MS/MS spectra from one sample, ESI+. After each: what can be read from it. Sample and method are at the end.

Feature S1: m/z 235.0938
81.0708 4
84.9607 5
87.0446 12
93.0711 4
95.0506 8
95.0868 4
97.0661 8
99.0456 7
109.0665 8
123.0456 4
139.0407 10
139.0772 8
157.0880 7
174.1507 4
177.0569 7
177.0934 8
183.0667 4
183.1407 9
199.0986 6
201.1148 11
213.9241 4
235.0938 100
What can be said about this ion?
The ion is C11H16NaO4+. This ion alone may not settle the call. Retention 104 s.

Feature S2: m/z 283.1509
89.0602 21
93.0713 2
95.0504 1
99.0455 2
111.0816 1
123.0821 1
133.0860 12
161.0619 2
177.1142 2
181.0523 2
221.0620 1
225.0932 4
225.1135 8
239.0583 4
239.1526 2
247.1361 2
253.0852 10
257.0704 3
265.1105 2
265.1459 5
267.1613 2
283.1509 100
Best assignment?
Ion formula probably C13H24NaO5+. Retention 100 s.

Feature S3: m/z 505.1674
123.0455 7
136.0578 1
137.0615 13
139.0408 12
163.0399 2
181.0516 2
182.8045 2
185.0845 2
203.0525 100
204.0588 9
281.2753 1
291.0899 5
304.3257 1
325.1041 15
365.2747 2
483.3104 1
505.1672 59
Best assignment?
[M+Na]+ of C23H30O11; a weak lead is Hovetrichoside A, COc1cc(C(CO)C(OC2OC(CO)C(O)C(O)C2O)c2ccc(O)c(OC)c2)ccc1O or something close to it. A better scan would help confirm this. Retention 102 s.
Annotated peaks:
  m/z 203.0525 C6H12NaO6+
  m/z 325.1041 C17H18NaO5+ (loss of C6H12O6)
  m/z 505.1672 precursor

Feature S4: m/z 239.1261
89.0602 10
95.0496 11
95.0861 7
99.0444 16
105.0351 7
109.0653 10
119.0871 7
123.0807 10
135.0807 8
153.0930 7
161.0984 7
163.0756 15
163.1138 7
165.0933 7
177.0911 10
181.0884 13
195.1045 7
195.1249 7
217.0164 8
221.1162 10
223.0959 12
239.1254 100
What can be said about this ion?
Ion formula probably C11H20NaO4+. The call may need more than this one scan. Retention 102 s.

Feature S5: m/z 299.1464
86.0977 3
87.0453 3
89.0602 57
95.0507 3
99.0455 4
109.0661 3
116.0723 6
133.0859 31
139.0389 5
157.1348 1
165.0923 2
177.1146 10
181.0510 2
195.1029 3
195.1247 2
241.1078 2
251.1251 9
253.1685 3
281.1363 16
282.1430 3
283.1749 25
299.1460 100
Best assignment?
Mass differences fit H2O to 281.1363. By mass alone: 133.0859 C6H13O3+, 89.0602 C4H9O2+. Possible markers: 133.0859 (polyethylene glycol unit), 89.0602 (polyethylene glycol unit). Retention 100 s.

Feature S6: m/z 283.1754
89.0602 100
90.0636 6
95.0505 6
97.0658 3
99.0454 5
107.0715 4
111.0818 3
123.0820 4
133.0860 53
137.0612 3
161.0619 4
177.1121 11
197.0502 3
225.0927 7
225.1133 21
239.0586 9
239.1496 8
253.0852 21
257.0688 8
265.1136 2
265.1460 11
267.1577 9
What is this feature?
Likely Hexaethylene glycol, OCCOCCOCCOCCOCCOCCO (C12H26O7, [M+H]+). Likely class: Organooxygen compounds. A better scan would help confirm this. Retention 99 s.
Annotated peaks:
  m/z 89.0602 C4H9O2+ (piece *CCOCCO)
  m/z 133.0860 C6H13O3+ (piece *CCOCCOCCO)
  m/z 177.1121 C8H17O4+ (piece *CCOCCOCCOCCO)
  m/z 239.1496 C10H23O6+ (loss of C2H4O)
Candidates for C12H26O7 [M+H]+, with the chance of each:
  Hexaethylene glycol, OCCOCCOCCOCCOCCOCCO, p=89%
  not listed, p=11%

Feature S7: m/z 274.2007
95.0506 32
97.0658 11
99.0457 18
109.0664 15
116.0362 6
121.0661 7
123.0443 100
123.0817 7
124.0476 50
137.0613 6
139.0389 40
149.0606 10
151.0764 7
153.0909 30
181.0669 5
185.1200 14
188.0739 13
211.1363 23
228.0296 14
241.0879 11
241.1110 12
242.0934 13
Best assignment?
Ion formula probably C14H28NO4+. A better scan would help confirm this. Retention 104 s.

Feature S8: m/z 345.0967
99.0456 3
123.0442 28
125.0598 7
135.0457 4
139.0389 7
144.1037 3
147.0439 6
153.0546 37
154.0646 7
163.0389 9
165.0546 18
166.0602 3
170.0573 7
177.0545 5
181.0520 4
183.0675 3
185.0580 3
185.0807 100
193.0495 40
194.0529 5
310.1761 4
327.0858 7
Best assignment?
C18H17O7+; most likely C18H16O7 as [M+H]+. No structure assigned. Retention 101 s.
Annotated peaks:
  m/z 123.0442 C7H7O2+
  m/z 125.0598 C7H9O2+
  m/z 139.0389 C7H7O3+
  m/z 147.0439 C9H7O2+ (loss of C9H10O5)
  m/z 153.0546 C8H9O3+ (loss of C10H8O4)
  m/z 163.0389 C9H7O3+ (loss of C9H10O4)
  m/z 165.0546 C9H9O3+ (loss of C9H8O4)
  m/z 177.0545 C10H9O3+ (loss of C8H8O4)
  m/z 193.0495 C10H9O4+ (loss of C8H8O3)
  m/z 327.0858 C18H15O6+ (loss of H2O)

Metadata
Sample origin: Homo sapiens
MS platform: Q Exactive
Preparation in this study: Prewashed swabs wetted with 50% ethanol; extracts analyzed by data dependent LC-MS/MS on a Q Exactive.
Extract: 50% ethanol swab
Material: skin and surface swab
Dataset: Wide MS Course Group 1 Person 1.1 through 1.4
